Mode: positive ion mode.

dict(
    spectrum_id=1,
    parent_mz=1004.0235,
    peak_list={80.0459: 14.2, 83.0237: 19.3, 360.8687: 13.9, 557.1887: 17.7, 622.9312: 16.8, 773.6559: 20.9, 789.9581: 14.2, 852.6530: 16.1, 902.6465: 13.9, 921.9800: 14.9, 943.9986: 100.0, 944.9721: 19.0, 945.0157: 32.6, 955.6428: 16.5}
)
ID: Precursor loses C2H4O2 to 943.9986. Observed at 0.9 min.

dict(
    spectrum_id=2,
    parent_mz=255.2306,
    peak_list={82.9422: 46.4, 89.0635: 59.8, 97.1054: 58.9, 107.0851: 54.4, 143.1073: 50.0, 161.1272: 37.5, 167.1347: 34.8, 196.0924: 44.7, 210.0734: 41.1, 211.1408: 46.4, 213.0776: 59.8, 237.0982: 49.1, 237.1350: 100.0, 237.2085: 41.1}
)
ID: Tentative composition C16H31O2+. Much of the strong signal is not assigned to this ion. Observed at 1.8 min.

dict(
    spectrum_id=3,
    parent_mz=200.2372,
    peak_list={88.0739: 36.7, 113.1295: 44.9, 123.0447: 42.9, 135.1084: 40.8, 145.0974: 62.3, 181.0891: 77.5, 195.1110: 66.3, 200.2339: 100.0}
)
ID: Tentative composition C13H30N+. Observed at 1.8 min.

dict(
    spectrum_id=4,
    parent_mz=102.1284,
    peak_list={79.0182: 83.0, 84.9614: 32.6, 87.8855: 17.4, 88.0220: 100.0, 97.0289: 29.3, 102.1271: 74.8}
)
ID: Unassigned. Observed at 1.9 min.

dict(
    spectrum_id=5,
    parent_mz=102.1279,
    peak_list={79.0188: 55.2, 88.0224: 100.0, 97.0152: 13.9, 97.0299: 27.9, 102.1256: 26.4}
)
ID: Tentative composition C6H16N+. Much of the strong signal is not assigned to this ion. Observed at 2.3 min.

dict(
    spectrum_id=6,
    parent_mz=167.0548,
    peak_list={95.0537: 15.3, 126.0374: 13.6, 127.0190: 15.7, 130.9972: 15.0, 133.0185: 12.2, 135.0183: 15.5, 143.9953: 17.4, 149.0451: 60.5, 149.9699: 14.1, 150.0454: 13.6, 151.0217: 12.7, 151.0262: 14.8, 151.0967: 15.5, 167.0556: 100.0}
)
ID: Tentative composition C5H11O6+. This spectrum alone may not be enough to confirm it. Much of the strong signal is not assigned to this ion. Observed at 3.2 min.

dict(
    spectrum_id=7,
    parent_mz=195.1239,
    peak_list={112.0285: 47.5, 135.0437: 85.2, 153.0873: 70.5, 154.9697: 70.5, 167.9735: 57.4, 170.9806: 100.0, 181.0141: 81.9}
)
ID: Tentative composition C9H15N4O+. This ion alone may not settle the call. Observed at 3.3 min.

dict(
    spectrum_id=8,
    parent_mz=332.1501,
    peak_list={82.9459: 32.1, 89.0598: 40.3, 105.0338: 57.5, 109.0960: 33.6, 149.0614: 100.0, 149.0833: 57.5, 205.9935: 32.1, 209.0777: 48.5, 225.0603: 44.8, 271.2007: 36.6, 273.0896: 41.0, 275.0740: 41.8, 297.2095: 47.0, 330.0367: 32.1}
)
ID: Unassigned. Observed at 3.4 min.

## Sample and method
Acquired on: maXis
Run type: blank
Method: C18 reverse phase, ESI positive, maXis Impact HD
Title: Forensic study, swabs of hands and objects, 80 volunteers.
